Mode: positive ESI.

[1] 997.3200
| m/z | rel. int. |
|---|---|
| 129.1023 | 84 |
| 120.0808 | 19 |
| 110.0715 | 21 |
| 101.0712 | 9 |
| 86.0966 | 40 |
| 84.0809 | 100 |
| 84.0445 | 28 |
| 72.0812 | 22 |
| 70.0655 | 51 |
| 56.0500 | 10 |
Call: By mass alone: 129.1023 C6H13N2O+, 120.0808 C8H10N+, 110.0715 C5H8N3+, 101.0712 C4H9N2O+, 86.0966 C5H12N+, 84.0809 C5H10N+, 84.0445 C4H6NO+, 72.0812 C4H10N+, 70.0655 C4H8N+, 56.0500 C3H6N+. Possible markers: 120.0808 (phenylalanine immonium), 110.0715 (histidine immonium), 86.0966 (leucine or isoleucine immonium). No confident formula. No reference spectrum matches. Retention 229 s.

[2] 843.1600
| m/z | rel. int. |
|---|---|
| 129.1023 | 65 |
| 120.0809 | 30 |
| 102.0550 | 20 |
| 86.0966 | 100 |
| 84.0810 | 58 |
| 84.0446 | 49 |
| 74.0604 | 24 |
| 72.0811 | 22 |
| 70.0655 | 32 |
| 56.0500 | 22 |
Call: By mass alone: 129.1023 C6H13N2O+, 120.0809 C8H10N+, 102.0550 C4H8NO2+, 86.0966 C5H12N+, 84.0810 C5H10N+, 84.0446 C4H6NO+, 74.0604 C3H8NO+, 72.0811 C4H10N+, 70.0655 C4H8N+, 56.0500 C3H6N+. Possible markers: 120.0809 (phenylalanine immonium), 86.0966 (leucine or isoleucine immonium), 84.0810 (lysine or pipecolate immonium). No confident formula. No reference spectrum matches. Retention 238 s.

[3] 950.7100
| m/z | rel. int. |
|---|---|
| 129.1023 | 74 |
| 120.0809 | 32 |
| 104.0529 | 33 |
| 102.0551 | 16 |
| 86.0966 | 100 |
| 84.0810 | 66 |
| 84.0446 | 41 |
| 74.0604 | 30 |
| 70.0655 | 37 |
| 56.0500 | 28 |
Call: By mass alone: 129.1023 C6H13N2O+, 120.0809 C8H10N+, 102.0551 C4H8NO2+, 86.0966 C5H12N+, 84.0810 C5H10N+, 84.0446 C4H6NO+, 74.0604 C3H8NO+, 70.0655 C4H8N+, 56.0500 C3H6N+. Possible markers: 120.0809 (phenylalanine immonium), 86.0966 (leucine or isoleucine immonium), 84.0810 (lysine or pipecolate immonium). No confident formula. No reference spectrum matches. Retention 240 s.

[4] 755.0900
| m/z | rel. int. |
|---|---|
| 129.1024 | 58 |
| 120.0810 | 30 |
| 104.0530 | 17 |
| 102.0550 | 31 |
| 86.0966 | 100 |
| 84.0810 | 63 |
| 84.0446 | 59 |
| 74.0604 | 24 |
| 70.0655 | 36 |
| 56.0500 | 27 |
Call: By mass alone: 129.1024 C6H13N2O+, 120.0810 C8H10N+, 102.0550 C4H8NO2+, 86.0966 C5H12N+, 84.0810 C5H10N+, 84.0446 C4H6NO+, 74.0604 C3H8NO+, 70.0655 C4H8N+, 56.0500 C3H6N+. Possible markers: 120.0810 (phenylalanine immonium), 86.0966 (leucine or isoleucine immonium), 84.0810 (lysine or pipecolate immonium). No confident formula. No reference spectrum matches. Retention 246 s.

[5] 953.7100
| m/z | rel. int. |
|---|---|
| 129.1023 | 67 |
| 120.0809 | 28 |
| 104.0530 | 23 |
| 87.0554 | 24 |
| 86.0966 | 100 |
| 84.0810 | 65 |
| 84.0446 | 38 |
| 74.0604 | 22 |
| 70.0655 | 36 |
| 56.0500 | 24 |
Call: By mass alone: 129.1023 C6H13N2O+, 120.0809 C8H10N+, 87.0554 C3H7N2O+, 86.0966 C5H12N+, 84.0810 C5H10N+, 84.0446 C4H6NO+, 74.0604 C3H8NO+, 70.0655 C4H8N+, 56.0500 C3H6N+. Possible markers: 120.0809 (phenylalanine immonium), 86.0966 (leucine or isoleucine immonium), 84.0810 (lysine or pipecolate immonium). No confident formula. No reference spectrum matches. Retention 259 s.

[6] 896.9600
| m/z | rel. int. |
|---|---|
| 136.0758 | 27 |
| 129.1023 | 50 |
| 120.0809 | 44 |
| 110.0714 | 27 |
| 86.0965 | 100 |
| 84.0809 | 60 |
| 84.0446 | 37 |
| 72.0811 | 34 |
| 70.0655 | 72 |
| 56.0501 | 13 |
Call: By mass alone: 136.0758 C8H10NO+, 129.1023 C6H13N2O+, 120.0809 C8H10N+, 110.0714 C5H8N3+, 86.0965 C5H12N+, 84.0809 C5H10N+, 84.0446 C4H6NO+, 72.0811 C4H10N+, 70.0655 C4H8N+, 56.0501 C3H6N+. Possible markers: 136.0758 (tyrosine immonium), 120.0809 (phenylalanine immonium), 110.0714 (histidine immonium). No confident formula. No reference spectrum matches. Retention 265 s.

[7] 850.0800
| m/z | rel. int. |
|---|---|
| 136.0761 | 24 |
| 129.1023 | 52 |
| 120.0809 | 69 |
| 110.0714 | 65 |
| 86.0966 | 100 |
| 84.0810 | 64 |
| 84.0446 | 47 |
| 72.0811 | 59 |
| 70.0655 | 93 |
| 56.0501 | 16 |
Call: By mass alone: 136.0761 C8H10NO+, 129.1023 C6H13N2O+, 120.0809 C8H10N+, 110.0714 C5H8N3+, 86.0966 C5H12N+, 84.0810 C5H10N+, 84.0446 C4H6NO+, 72.0811 C4H10N+, 70.0655 C4H8N+, 56.0501 C3H6N+. Possible markers: 136.0761 (tyrosine immonium), 120.0809 (phenylalanine immonium), 110.0714 (histidine immonium). No confident formula. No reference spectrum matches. Retention 270 s.

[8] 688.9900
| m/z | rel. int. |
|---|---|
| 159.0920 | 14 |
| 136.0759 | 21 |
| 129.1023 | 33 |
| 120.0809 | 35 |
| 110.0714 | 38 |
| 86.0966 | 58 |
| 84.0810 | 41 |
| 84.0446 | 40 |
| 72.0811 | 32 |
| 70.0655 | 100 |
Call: By mass alone: 159.0920 C10H11N2+, 136.0759 C8H10NO+, 129.1023 C6H13N2O+, 120.0809 C8H10N+, 110.0714 C5H8N3+, 86.0966 C5H12N+, 84.0810 C5H10N+, 84.0446 C4H6NO+, 72.0811 C4H10N+, 70.0655 C4H8N+. Possible markers: 136.0759 (tyrosine immonium), 120.0809 (phenylalanine immonium), 110.0714 (histidine immonium). No confident formula. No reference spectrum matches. Retention 271 s.

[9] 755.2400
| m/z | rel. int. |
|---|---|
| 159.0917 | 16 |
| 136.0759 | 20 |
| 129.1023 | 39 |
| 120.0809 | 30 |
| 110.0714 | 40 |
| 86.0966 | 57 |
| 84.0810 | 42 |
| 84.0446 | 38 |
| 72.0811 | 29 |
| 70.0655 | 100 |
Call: By mass alone: 159.0917 C10H11N2+, 136.0759 C8H10NO+, 129.1023 C6H13N2O+, 120.0809 C8H10N+, 110.0714 C5H8N3+, 86.0966 C5H12N+, 84.0810 C5H10N+, 84.0446 C4H6NO+, 72.0811 C4H10N+, 70.0655 C4H8N+. Possible markers: 159.0917 (tryptophan immonium), 136.0759 (tyrosine immonium), 120.0809 (phenylalanine immonium). Candidate ion formulas, none certain: C35H39N4O15+, score 0.14. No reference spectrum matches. Retention 271 s.

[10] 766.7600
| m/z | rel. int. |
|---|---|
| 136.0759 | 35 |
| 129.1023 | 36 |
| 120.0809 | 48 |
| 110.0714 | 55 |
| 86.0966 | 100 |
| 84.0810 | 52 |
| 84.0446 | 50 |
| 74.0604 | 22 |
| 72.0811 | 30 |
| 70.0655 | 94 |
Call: By mass alone: 136.0759 C8H10NO+, 129.1023 C6H13N2O+, 120.0809 C8H10N+, 110.0714 C5H8N3+, 86.0966 C5H12N+, 84.0810 C5H10N+, 84.0446 C4H6NO+, 74.0604 C3H8NO+, 72.0811 C4H10N+, 70.0655 C4H8N+. Possible markers: 136.0759 (tyrosine immonium), 120.0809 (phenylalanine immonium), 110.0714 (histidine immonium). No confident formula. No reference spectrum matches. Retention 273 s.

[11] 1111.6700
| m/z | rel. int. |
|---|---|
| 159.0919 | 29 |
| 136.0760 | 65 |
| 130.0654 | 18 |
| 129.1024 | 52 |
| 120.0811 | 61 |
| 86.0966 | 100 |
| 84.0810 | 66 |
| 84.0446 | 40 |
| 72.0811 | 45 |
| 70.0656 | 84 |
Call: By mass alone: 159.0919 C10H11N2+, 136.0760 C8H10NO+, 130.0654 C9H8N+, 129.1024 C6H13N2O+, 120.0811 C8H10N+, 86.0966 C5H12N+, 84.0810 C5H10N+, 84.0446 C4H6NO+, 72.0811 C4H10N+, 70.0656 C4H8N+. Possible markers: 159.0919 (tryptophan immonium), 136.0760 (tyrosine immonium), 130.0654 (indole methylene). No confident formula. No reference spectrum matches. Retention 286 s.

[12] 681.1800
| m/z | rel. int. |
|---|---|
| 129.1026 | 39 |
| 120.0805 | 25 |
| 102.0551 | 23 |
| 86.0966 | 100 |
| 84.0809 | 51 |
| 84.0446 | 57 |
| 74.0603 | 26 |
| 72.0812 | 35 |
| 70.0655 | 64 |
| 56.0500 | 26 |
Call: By mass alone: 129.1026 C6H13N2O+, 120.0805 C8H10N+, 102.0551 C4H8NO2+, 86.0966 C5H12N+, 84.0809 C5H10N+, 84.0446 C4H6NO+, 74.0603 C3H8NO+, 72.0812 C4H10N+, 70.0655 C4H8N+, 56.0500 C3H6N+. Possible markers: 120.0805 (phenylalanine immonium), 86.0966 (leucine or isoleucine immonium), 84.0809 (lysine or pipecolate immonium). No confident formula. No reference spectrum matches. Retention 287 s.

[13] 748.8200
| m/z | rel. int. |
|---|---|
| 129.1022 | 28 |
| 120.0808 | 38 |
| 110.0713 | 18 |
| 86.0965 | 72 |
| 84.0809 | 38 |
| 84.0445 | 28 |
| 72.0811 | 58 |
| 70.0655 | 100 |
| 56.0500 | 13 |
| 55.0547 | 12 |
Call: By mass alone: 129.1022 C6H13N2O+, 120.0808 C8H10N+, 110.0713 C5H8N3+, 86.0965 C5H12N+, 84.0809 C5H10N+, 84.0445 C4H6NO+, 72.0811 C4H10N+, 70.0655 C4H8N+, 56.0500 C3H6N+, 55.0547 C4H7+. Possible markers: 120.0808 (phenylalanine immonium), 110.0713 (histidine immonium), 86.0965 (leucine or isoleucine immonium). No confident formula. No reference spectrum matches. Retention 296 s.

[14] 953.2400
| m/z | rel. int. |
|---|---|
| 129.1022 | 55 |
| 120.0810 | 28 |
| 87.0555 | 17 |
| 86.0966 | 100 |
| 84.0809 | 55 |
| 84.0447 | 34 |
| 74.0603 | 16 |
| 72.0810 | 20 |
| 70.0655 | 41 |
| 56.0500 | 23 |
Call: By mass alone: 129.1022 C6H13N2O+, 120.0810 C8H10N+, 87.0555 C3H7N2O+, 86.0966 C5H12N+, 84.0809 C5H10N+, 84.0447 C4H6NO+, 74.0603 C3H8NO+, 72.0810 C4H10N+, 70.0655 C4H8N+, 56.0500 C3H6N+. Possible markers: 120.0810 (phenylalanine immonium), 86.0966 (leucine or isoleucine immonium), 84.0809 (lysine or pipecolate immonium). No confident formula. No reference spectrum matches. Retention 369 s.

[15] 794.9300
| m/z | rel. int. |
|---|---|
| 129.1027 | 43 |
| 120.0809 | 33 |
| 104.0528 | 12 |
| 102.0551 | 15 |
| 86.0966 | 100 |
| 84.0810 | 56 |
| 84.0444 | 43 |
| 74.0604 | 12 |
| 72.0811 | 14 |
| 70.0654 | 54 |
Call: By mass alone: 129.1027 C6H13N2O+, 120.0809 C8H10N+, 102.0551 C4H8NO2+, 86.0966 C5H12N+, 84.0810 C5H10N+, 84.0444 C4H6NO+, 74.0604 C3H8NO+, 72.0811 C4H10N+, 70.0654 C4H8N+. Possible markers: 120.0809 (phenylalanine immonium), 86.0966 (leucine or isoleucine immonium), 84.0810 (lysine or pipecolate immonium). No confident formula. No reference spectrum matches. Retention 395 s.

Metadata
Sample origin: Mus musculus
Instrument: Q Exactive
Sample: method: reverse phase C18, positive ESI, Q Exactive; extract: methanol-water (1:1); material: liver
Title: ABX 3D Mouse Plates 1-16
Accession: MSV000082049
